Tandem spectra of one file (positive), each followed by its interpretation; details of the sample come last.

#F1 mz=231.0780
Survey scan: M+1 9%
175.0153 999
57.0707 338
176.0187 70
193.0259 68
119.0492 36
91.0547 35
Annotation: Tentative composition C10H16O4P+. This spectrum alone may not be enough to confirm it. (p = 0.75). RT 7.9 min. Collision energy 30.
Peak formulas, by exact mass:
  175.0153 = C6H8O4P+ loss of C4H8
  57.0707 = C4H9+

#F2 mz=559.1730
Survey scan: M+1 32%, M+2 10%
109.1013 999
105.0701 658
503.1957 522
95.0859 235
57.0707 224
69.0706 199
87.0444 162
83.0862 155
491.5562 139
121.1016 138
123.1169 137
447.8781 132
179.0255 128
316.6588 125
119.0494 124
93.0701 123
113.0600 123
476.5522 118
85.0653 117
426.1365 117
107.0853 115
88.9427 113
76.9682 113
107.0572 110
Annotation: Small ions: 121.1016 C9H13+, 113.0600 C6H9O2+, 109.1013 C8H13+, 107.0853 C8H11+, 105.0701 C8H9+, 95.0859 C7H11+, 93.0701 C7H9+, 87.0444 C4H7O2+, 85.0653 C5H9O+, 83.0862 C6H11+, 69.0706 C5H9+. RT 7.9 min. Collision energy 30.

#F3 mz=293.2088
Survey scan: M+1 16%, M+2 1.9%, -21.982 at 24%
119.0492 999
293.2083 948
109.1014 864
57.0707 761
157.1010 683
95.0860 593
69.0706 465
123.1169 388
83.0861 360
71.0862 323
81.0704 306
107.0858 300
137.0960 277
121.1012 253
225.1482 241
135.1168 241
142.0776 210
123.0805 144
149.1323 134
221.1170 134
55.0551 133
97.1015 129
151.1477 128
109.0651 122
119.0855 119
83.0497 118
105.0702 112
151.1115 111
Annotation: Small ions: 109.1014 C8H13+, 97.1015 C7H13+, 95.0860 C7H11+, 83.0861 C6H11+, 83.0497 C5H7O+, 81.0704 C6H9+, 71.0862 C5H11+, 69.0706 C5H9+. RT 7.9 min. Collision energy 30.

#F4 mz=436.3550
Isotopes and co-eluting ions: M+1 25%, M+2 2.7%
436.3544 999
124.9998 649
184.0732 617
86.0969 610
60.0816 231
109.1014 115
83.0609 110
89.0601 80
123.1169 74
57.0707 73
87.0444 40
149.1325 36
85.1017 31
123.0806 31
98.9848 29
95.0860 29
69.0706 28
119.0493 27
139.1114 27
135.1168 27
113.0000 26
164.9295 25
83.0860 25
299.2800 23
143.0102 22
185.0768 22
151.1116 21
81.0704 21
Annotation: C23H51NO4P+; most likely C23H50NO4P as [M+H]+. No structure assigned. Class: Organonitrogen compounds. (p = 0.86). RT 7.9 min. Collision energy 30.
Structure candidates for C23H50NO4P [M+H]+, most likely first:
  2-[hydroxy(octadecoxy)phosphoryl]oxyethyl-trimethylazanium, CCCCCCCCCCCCCCCCCCOP(=O)([O-])OCC[N+](C)(C)C: 0.48
  not listed: 0.52
Peak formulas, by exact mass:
  436.3544 = precursor
  184.0732 = C5H15NO4P+
  149.1325 = C11H17+
  139.1114 = C9H15O+
  135.1168 = C10H15+
  124.9998 = C2H6O4P+
  123.0806 = C8H11O+
  119.0493 = C8H7O+
  109.1014 = C8H13+
  98.9848 = H4O4P+
  95.0860 = C7H11+
  86.0969 = C5H12N+
  85.1017 = C6H13+
  69.0706 = C5H9+
  60.0816 = C3H10N+
  57.0707 = C4H9+

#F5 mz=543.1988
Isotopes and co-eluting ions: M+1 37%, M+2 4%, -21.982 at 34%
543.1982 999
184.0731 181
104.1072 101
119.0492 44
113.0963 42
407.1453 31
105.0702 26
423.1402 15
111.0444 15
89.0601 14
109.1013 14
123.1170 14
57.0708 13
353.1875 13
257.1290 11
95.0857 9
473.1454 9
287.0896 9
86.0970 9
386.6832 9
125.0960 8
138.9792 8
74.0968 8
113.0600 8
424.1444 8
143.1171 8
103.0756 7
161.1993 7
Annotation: Small ions: 113.0963 C7H13O+, 111.0444 C6H7O2+, 109.1013 C8H13+, 105.0702 C8H9+, 104.1072 C5H14NO+, 95.0857 C7H11+, 89.0601 C4H9O2+. RT 7.9 min. Collision energy 30.

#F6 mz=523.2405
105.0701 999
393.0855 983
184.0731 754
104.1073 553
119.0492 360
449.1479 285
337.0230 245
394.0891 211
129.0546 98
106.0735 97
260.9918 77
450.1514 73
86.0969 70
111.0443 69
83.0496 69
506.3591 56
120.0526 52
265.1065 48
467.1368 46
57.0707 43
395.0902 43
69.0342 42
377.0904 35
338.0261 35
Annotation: Small ions: 129.0546 C6H9O3+, 111.0443 C6H7O2+, 105.0701 C8H9+, 104.1073 C5H14NO+, 86.0969 C5H12N+, 83.0496 C5H7O+. The spectrum may be mixed. RT 7.9 min. Collision energy 30.

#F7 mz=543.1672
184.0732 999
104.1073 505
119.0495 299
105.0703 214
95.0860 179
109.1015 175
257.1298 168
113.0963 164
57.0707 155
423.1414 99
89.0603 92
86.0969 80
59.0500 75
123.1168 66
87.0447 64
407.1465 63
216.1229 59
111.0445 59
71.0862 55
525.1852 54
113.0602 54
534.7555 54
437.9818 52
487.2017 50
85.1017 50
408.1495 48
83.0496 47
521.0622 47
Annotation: Small ions: 113.0963 C7H13O+, 113.0602 C6H9O2+, 111.0445 C6H7O2+, 109.1015 C8H13+, 105.0703 C8H9+, 104.1073 C5H14NO+, 95.0860 C7H11+, 89.0603 C4H9O2+, 87.0447 C4H7O2+, 86.0969 C5H12N+, 71.0862 C5H11+. The spectrum may be mixed. RT 7.9 min. Collision energy 30.

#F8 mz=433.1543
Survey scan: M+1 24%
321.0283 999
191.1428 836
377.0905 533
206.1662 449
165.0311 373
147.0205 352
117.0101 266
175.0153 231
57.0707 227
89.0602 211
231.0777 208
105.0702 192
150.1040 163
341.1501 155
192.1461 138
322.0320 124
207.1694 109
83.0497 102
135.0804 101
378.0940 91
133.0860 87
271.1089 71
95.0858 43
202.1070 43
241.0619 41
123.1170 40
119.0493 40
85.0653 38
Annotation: Small ions: 135.0804 C9H11O+, 133.0860 C6H13O3+, 105.0702 C8H9+, 89.0602 C4H9O2+, 83.0497 C5H7O+. RT 7.9 min. Collision energy 30.

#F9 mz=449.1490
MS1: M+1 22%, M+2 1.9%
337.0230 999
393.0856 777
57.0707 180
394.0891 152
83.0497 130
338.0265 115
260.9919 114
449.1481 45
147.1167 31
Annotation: Tentative formulas, best first: C19H31O8P2+ 0.64. If right, neutral C19H30O8P2, [M+H]+. If C19H31O8P2+: main product ions: 393.0856 C15H23O8P2+, 337.0230 C11H15O8P2+, 260.9919 C5H11O8P2+, 83.0497 C5H7O+, 57.0707 C4H9+. RT 7.9 min. Collision energy 30.

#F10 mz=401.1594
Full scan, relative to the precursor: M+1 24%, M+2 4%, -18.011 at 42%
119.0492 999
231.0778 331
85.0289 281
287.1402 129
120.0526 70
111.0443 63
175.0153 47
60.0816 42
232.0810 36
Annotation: C22H25O7+; most likely C22H24O7 as [M+H]+. No structure assigned. Class: Benzene and substituted derivatives. (p = 0.87). RT 7.9 min. Collision energy 30.
Peak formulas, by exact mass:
  119.0492 = C8H7O+
  111.0443 = C6H7O2+
  85.0289 = C4H5O2+

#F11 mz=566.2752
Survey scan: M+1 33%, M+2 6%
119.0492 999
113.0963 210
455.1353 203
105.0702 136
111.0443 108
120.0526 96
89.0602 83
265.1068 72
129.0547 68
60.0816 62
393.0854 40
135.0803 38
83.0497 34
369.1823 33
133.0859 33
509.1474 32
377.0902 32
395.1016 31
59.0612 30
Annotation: C32H40NO8+; most likely C32H36O8 as [M+NH4]+. No structure assigned. (p = 0.79). RT 7.9 min. Collision energy 30.
Peak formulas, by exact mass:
  265.1068 = C14H17O5+
  129.0547 = C6H9O3+
  119.0492 = C8H7O+
  113.0963 = C7H13O+
  111.0443 = C6H7O2+
  105.0702 = C8H9+

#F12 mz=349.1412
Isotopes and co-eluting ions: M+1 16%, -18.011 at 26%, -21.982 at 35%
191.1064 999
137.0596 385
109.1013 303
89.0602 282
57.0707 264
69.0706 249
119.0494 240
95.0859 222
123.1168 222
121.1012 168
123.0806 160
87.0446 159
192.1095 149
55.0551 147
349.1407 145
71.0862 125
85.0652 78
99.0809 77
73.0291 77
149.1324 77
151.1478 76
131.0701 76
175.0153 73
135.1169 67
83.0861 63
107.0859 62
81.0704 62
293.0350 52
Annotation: Tentative formulas, best first: C20H22NaO4+ 0.17. Small ions: 151.1478 C11H19+, 149.1324 C11H17+, 135.1169 C10H15+, 123.0806 C8H11O+, 121.1012 C9H13+, 109.1013 C8H13+, 107.0859 C8H11+, 99.0809 C6H11O+, 95.0859 C7H11+, 89.0602 C4H9O2+, 87.0446 C4H7O2+, 85.0652 C5H9O+, 83.0861 C6H11+, 81.0704 C6H9+, 73.0291 C3H5O2+, 71.0862 C5H11+, 69.0706 C5H9+. RT 7.9 min. Collision energy 30.

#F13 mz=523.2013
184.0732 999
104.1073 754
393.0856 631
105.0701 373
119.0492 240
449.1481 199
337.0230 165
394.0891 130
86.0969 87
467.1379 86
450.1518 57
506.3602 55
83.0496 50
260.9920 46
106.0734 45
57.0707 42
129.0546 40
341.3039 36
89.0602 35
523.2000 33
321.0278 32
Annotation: Small ions: 105.0701 C8H9+, 104.1073 C5H14NO+, 86.0969 C5H12N+, 83.0496 C5H7O+. The spectrum may be mixed. RT 7.9 min. Collision energy 30.

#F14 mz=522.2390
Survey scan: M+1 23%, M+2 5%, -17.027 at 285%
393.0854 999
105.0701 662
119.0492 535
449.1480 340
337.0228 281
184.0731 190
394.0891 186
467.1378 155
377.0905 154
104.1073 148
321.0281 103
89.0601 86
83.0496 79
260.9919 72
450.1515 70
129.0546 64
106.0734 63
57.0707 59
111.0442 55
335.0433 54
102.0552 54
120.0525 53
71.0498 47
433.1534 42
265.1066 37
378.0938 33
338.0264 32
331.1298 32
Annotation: Small ions: 129.0546 C6H9O3+, 111.0442 C6H7O2+, 105.0701 C8H9+, 104.1073 C5H14NO+, 102.0552 C4H8NO2+, 89.0601 C4H9O2+, 83.0496 C5H7O+. RT 8.0 min. Collision energy 30.

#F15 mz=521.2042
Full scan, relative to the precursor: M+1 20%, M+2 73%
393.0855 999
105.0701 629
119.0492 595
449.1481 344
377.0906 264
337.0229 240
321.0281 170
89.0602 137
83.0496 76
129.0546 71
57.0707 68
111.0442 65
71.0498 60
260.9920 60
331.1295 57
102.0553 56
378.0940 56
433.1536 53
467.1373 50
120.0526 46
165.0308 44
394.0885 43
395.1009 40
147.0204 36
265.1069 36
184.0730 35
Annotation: Small ions: 129.0546 C6H9O3+, 111.0442 C6H7O2+, 105.0701 C8H9+, 102.0553 C4H8NO2+, 89.0602 C4H9O2+, 83.0496 C5H7O+, 71.0498 C4H7O+. RT 8.0 min. Collision energy 30.

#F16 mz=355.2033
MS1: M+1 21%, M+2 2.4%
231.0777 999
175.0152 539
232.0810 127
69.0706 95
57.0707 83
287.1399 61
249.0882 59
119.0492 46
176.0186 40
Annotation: Tentative composition C19H32O4P+. (p = 0.61). RT 8.0 min. Collision energy 30.
Peak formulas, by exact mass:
  231.0777 = C10H16O4P+
  175.0152 = C6H8O4P+
  119.0492 = C8H7O+
  69.0706 = C5H9+
  57.0707 = C4H9+

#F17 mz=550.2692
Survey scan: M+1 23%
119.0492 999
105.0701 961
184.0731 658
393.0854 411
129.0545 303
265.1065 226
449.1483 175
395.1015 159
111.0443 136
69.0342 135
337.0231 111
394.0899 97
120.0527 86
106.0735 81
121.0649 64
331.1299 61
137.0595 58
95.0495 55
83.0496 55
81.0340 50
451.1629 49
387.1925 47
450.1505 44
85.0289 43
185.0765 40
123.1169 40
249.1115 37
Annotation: Small ions: 129.0545 C6H9O3+, 121.0649 C8H9O+, 111.0443 C6H7O2+, 105.0701 C8H9+, 95.0495 C6H7O+, 83.0496 C5H7O+, 81.0340 C5H5O+, 69.0342 C4H5O+. RT 8.0 min. Collision energy 30.

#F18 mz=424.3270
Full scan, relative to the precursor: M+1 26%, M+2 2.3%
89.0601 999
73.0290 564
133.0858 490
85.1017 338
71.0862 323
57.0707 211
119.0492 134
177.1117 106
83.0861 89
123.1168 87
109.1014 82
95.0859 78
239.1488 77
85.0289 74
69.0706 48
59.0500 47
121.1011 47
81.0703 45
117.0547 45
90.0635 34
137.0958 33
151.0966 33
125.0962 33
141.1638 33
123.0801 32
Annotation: C21H46NO7+; most likely C21H42O7 as [M+NH4]+. No structure assigned. Class: Carboxylic acids and derivatives. (p = 0.79). RT 8.0 min. Collision energy 30.
Structure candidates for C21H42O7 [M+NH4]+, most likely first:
  CCCCCCCCCCOCCOCCOCCOCCOCCOC=O (in silico): 0.17
  not listed: 0.83
Peak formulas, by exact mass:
  239.1488 = C10H23O6+
  177.1117 = C8H17O4+
  133.0858 = C6H13O3+
  121.1011 = C9H13+
  119.0492 = C8H7O+
  117.0547 = C5H9O3+
  109.1014 = C8H13+
  95.0859 = C7H11+
  89.0601 = C4H9O2+
  85.1017 = C6H13+
  85.0289 = C4H5O2+
  83.0861 = C6H11+
  81.0703 = C6H9+
  73.0290 = C3H5O2+
  71.0862 = C5H11+
  69.0706 = C5H9+
  59.0500 = C3H7O+
  57.0707 = C4H9+

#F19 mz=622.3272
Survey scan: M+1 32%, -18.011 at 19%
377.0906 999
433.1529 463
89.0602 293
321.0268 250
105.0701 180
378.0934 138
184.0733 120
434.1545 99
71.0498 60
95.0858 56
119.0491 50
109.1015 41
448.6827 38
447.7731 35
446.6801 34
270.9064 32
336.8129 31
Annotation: Small ions: 105.0701 C8H9+, 95.0858 C7H11+, 89.0602 C4H9O2+, 71.0498 C4H7O+. RT 8.0 min. Collision energy 30.

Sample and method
Sample origin: Cricetulus griseus
Mass spectrometer: Thermo Q Exactive Orbitrap
Material: Golgi membrane from CHO cells
Extract: acidified chloroform/methanol (1:2)
This injection: chromatography: Reversed phase; ACQUITY BEH C8 column (2.1 × 100 mm, 1.7 µm); Golgi membrane sample
Dataset: Analysis of short chain phosphatidylcholine (PC) on the Golgi membrane
Repository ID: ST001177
